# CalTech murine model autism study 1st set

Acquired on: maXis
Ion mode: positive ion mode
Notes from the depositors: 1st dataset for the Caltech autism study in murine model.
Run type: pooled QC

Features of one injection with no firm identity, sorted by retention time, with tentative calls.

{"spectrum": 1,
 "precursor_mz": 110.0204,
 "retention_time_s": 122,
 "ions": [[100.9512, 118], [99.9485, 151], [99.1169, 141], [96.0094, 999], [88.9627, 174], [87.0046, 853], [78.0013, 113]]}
Reads as magnesium adduct ion (MgC2H4N3O+).

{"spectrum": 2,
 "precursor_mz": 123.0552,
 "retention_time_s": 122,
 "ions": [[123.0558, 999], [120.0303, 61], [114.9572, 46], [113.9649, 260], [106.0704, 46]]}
C6H7N2O+; most likely C6H6N2O as [M+H]+. No structure assigned.

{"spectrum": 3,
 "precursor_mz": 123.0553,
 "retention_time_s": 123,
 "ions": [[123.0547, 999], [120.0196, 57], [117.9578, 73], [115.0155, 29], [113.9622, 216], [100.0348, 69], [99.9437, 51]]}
Tentative composition C6H7N2O+.

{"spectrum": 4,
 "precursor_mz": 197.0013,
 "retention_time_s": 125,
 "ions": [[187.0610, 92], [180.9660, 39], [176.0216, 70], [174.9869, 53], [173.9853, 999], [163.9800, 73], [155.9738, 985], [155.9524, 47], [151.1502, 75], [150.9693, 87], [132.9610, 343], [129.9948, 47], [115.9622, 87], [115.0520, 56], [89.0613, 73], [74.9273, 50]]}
Reads as inorganic or metal-containing ion.

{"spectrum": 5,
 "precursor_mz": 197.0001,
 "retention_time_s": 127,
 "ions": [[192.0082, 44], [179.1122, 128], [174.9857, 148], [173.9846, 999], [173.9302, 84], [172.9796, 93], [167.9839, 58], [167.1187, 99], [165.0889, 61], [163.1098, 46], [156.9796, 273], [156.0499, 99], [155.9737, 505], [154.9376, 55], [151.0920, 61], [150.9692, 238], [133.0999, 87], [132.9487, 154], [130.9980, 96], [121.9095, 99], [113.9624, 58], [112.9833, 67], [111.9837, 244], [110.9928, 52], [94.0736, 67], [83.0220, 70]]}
Reads as inorganic or metal-containing ion.

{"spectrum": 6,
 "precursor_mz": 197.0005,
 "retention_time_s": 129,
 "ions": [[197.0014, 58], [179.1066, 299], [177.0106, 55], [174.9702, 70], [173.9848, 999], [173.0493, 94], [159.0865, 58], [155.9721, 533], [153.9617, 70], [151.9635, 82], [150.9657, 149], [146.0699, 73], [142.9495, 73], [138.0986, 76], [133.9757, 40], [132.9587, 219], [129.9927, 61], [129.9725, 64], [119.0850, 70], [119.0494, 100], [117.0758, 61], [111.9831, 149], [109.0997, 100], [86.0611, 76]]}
Reads as inorganic or metal-containing ion.

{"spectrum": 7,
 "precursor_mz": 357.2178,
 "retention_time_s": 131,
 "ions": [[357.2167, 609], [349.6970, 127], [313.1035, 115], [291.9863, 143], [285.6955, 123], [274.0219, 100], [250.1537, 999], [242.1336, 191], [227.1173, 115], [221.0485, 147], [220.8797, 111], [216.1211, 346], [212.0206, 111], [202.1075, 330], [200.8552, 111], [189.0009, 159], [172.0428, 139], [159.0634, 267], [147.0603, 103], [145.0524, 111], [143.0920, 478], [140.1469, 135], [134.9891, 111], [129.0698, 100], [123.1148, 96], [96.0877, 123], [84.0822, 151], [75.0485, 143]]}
No annotation.

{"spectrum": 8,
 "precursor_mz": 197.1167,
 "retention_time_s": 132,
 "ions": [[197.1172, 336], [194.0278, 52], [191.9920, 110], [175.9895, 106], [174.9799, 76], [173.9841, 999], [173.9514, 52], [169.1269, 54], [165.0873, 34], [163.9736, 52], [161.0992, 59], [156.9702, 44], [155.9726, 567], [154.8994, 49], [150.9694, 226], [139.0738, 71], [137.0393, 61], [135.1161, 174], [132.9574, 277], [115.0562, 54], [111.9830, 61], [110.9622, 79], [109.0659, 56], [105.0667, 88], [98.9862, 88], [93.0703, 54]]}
Composition C11H17O3+; not identified further. Much of the strong signal is not assigned to this ion.

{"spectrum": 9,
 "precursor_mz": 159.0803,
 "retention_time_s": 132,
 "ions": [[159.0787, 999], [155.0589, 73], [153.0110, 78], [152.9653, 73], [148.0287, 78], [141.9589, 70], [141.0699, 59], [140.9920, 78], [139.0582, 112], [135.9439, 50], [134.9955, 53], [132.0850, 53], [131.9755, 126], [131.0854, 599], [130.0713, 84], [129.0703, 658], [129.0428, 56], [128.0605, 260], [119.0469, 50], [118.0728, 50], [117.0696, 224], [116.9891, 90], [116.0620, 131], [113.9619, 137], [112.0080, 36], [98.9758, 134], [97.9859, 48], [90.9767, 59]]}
Composition C11H11O+; not identified further. This scan alone may not settle the call.
Fragment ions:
- 116.0620 C9H8+•
- 117.0696 C9H9+ (loss of C2H2O)
- 129.0703 C10H9+ (loss of CH2O)
- 131.0854 C10H11+ (loss of CO)
- 141.0699 C11H9+ (loss of H2O)
- 159.0787 precursor

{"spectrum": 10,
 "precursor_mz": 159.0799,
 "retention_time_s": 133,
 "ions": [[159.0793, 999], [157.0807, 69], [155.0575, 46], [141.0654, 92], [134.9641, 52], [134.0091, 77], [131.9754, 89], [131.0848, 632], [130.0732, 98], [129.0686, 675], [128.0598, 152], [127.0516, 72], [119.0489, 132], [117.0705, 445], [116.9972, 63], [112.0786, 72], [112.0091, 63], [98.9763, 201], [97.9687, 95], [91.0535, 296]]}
Composition C11H11O+; not identified further. This scan alone may not settle the call.
Fragment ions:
- 91.0535 C7H7+ (loss of C4H4O)
- 119.0489 C8H7O+ (loss of C3H4)
- 129.0686 C10H9+ (loss of CH2O)
- 131.0848 C10H11+ (loss of CO)
- 159.0793 precursor

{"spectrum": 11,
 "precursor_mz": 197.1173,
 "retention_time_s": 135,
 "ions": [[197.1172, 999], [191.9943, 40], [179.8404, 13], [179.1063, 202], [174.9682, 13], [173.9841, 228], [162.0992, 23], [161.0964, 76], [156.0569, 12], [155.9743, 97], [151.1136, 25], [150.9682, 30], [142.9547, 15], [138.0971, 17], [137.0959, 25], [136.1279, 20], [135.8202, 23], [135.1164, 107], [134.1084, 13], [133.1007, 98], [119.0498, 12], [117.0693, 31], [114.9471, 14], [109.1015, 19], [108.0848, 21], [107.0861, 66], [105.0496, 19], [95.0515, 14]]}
Likely Loliolide, CC1(C)CC(O)CC2(C)OC(=O)C=C12 (C11H16O3, [M+H]+).
Fragment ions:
- 107.0861 C8H11+ (loss of C3H6O3)
- 109.1015 C8H13+ (loss of C3H4O3)
- 117.0693 C9H9+ (loss of C2H8O3)
- 133.1007 C10H13+ (loss of CH2O2 + H2O)
- 135.1164 C10H15+ (loss of CH2O3)
- 137.0959 C9H13O+ (loss of C2H4O2)
- 161.0964 C11H13O+ (loss of 2 H2O)
- 179.1063 C11H15O2+ (loss of H2O)
- 197.1172 precursor
Candidates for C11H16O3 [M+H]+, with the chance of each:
- Loliolide, CC1(C)CC(O)CC2(C)OC(=O)C=C12 (84%)
- something else (16%)

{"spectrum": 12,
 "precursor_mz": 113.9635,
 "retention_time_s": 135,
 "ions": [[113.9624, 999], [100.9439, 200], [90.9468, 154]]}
Reads as iron adduct ion (FeC2H4NO+). This scan alone may not settle the call.

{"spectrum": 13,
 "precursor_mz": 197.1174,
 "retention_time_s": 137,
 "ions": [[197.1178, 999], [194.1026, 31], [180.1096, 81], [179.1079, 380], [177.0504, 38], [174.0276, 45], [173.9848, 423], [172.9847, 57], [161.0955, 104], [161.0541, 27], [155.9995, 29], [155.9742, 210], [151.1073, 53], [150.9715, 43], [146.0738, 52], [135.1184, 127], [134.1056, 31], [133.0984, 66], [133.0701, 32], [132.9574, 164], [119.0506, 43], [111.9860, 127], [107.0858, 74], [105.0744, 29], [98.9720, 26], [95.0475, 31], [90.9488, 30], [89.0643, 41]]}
Composition C11H17O3+; not identified further. This scan alone may not settle the call.

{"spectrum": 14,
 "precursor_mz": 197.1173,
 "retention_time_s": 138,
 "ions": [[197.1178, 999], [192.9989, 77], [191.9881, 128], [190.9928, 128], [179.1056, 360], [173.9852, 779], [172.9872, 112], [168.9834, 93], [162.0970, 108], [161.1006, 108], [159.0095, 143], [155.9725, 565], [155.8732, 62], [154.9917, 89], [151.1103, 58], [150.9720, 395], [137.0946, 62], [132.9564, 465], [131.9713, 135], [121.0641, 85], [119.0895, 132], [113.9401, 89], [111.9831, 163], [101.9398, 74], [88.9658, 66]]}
Tentative composition C11H17O3+. Much of the strong signal is not assigned to this ion.

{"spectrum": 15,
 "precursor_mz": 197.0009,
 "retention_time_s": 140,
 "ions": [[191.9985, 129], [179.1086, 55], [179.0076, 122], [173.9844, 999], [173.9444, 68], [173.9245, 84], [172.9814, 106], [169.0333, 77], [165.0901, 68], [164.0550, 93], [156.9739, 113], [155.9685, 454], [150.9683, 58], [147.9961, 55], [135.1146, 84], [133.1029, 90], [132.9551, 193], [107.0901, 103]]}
Reads as inorganic or metal-containing ion. This scan alone may not settle the call.

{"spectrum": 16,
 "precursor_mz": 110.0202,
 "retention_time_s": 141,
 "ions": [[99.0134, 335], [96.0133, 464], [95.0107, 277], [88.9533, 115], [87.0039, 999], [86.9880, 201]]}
Reads as magnesium adduct ion (MgC2H4N3O+). This scan alone may not settle the call.

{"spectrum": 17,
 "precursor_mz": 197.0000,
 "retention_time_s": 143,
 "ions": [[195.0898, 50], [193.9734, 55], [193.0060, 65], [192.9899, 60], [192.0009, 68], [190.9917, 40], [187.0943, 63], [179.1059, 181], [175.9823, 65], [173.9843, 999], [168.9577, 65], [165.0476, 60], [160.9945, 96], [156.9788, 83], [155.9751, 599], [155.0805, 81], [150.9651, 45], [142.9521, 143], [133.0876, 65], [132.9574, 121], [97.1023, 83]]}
Reads as inorganic or metal-containing ion.

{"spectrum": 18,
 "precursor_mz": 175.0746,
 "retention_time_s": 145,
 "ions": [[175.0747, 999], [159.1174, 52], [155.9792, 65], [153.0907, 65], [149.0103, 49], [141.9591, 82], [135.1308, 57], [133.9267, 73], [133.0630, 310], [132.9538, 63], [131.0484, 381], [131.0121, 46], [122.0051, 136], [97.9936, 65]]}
Composition C11H11O2+; not identified further. This scan alone may not settle the call.

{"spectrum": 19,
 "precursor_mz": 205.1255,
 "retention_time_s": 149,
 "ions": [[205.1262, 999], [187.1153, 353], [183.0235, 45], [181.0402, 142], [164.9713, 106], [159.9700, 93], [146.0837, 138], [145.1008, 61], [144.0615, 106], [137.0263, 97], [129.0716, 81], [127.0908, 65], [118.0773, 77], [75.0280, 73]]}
Losses from the precursor: H2O to 187.1153.
